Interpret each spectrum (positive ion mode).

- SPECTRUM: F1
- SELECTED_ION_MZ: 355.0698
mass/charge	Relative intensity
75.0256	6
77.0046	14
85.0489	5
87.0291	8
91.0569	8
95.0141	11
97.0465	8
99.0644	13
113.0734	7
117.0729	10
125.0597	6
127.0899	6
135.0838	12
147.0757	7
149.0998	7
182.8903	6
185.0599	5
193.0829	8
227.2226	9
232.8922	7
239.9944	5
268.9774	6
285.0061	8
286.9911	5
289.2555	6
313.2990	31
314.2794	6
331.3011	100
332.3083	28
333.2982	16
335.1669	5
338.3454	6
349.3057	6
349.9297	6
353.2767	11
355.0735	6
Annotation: Small ions: 147.0757 C5H11N2O3+, 125.0597 C7H9O2+. tR 7.6 min.

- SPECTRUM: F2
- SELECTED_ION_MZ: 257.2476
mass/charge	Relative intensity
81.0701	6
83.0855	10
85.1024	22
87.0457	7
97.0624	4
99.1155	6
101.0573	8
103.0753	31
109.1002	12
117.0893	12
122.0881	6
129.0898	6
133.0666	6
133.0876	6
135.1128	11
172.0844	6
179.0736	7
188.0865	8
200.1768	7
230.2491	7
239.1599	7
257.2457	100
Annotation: C16H33O2+; most likely C16H32O2 as [M+H]+. No structure assigned. tR 7.6 min.

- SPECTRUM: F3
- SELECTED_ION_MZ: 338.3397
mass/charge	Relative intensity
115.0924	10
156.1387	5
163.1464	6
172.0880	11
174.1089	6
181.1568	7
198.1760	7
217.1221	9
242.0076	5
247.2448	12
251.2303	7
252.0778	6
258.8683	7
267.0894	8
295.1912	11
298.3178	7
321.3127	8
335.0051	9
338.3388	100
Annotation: Ion formula probably C22H44NO+. This scan alone may not settle the call. tR 7.7 min.

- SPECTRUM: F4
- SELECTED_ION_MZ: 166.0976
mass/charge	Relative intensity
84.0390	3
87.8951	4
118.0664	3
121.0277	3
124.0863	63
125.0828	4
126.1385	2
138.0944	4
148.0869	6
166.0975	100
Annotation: C8H12N3O+; most likely C8H11N3O as [M+H]+. No structure assigned. (p = 0.82). tR 7.8 min.
Fragment ions: m/z 124.0863 C6H10N3+ | m/z 148.0869 C8H10N3+ | m/z 166.0975 precursor
Candidates for C8H11N3O [M+H]+, with the chance of each: N-(2,4-diaminophenyl)acetamide, CC(=O)Nc1ccc(N)cc1N: 0.06 | CC(=O)Nc1ccc(C)c(N)n1 (in silico): 0.05 | CC(=O)Nc1nc(N)ccc1C (in silico): 0.04 | CC(=O)Nc1cc(C)cc(N)n1 (in silico): 0.04 | none of these: 0.81

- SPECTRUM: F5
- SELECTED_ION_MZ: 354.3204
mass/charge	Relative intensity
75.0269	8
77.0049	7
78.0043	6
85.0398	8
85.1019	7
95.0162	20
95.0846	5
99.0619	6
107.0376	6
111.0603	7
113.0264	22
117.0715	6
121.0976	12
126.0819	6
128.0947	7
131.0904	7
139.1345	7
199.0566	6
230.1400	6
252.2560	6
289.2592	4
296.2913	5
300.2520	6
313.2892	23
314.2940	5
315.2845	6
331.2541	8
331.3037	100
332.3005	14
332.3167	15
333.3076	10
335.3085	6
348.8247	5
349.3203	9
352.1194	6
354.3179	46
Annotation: Small ions: 85.1019 C6H13+, 85.0398 C3H5N2O+. tR 7.9 min.

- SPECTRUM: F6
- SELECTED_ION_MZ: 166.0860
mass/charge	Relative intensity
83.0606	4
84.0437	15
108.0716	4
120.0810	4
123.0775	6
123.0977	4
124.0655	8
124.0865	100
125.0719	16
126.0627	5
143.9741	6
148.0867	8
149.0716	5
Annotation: Ion formula probably C9H12NO2+. This scan alone may not settle the call. tR 7.9 min.

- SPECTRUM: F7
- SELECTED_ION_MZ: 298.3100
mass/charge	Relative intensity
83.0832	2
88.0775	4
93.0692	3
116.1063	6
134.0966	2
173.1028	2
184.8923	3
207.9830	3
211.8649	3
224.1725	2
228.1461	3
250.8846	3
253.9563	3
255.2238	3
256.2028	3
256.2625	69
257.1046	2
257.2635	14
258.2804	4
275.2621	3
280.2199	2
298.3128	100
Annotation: Candidate ion formulas, none certain: C19H40NO+ 0.40. Neutral losses: C3H6 to 256.2625. tR 8.0 min.

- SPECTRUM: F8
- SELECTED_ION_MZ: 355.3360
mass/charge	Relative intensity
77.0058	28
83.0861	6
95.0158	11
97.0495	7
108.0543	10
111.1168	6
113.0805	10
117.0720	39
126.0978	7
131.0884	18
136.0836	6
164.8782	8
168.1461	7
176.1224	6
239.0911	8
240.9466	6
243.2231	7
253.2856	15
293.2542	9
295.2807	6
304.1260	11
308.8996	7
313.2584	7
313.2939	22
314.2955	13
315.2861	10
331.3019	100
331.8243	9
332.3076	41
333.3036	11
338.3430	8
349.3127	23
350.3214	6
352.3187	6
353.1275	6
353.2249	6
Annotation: Small ions: 111.1168 C8H15+, 83.0861 C6H11+. tR 8.0 min.

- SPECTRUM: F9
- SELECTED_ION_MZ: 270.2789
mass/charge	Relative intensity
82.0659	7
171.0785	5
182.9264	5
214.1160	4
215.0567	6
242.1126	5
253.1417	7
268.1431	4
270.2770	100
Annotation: Ion formula probably C17H36NO+. tR 8.0 min.

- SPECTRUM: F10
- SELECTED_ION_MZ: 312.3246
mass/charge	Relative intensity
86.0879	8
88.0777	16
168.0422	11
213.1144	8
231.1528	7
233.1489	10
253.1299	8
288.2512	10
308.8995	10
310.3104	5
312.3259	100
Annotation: The ion is C20H42NO+. This scan alone may not settle the call. tR 8.1 min.

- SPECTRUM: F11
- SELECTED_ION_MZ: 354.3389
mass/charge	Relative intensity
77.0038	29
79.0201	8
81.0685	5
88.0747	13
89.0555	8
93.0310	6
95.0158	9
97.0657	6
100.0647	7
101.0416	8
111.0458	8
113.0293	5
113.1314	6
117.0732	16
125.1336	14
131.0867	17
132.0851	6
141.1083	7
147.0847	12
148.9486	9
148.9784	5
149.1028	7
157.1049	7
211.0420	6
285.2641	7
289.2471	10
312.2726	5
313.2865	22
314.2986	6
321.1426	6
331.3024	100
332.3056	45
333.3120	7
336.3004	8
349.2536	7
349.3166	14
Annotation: Small ions: 113.1314 C8H17+, 88.0747 C4H10NO+. tR 8.3 min.

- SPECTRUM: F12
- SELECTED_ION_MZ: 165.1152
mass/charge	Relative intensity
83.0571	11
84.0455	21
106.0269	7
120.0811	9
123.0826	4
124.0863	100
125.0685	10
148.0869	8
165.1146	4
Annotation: Small ions: 120.0811 C8H10N+. tR 8.4 min.

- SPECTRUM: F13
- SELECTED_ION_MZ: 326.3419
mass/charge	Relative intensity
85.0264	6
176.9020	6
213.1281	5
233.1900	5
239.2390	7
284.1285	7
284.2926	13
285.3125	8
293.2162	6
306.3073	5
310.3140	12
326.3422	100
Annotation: Ion formula probably C21H44NO+. tR 8.5 min.

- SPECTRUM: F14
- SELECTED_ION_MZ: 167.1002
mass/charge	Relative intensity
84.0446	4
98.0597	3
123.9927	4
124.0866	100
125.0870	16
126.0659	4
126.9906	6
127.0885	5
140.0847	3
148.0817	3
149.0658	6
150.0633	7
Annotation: C8H12N3O+; most likely C8H11N3O as [M+H]+. No structure assigned. The selected precursor is its M+1 isotope peak. (p = 0.77). tR 8.5 min.

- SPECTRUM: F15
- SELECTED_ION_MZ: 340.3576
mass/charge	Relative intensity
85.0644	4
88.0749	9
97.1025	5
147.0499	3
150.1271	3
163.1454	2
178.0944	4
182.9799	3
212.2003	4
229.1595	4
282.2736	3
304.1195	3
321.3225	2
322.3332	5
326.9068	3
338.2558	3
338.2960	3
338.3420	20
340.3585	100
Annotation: Ion formula probably C22H46NO+. tR 8.6 min.

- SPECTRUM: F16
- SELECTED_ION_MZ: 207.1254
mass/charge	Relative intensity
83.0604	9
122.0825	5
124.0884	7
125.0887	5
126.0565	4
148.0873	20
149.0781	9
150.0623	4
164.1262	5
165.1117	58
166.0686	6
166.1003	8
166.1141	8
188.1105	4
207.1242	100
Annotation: The ion is C10H15N4O+. This scan alone may not settle the call. tR 8.7 min.

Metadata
MS platform: maXis
Study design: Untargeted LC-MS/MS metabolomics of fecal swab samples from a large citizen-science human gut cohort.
Run details: run type: blank
Project: AmericanGut3K dataset
Tags: Fecal
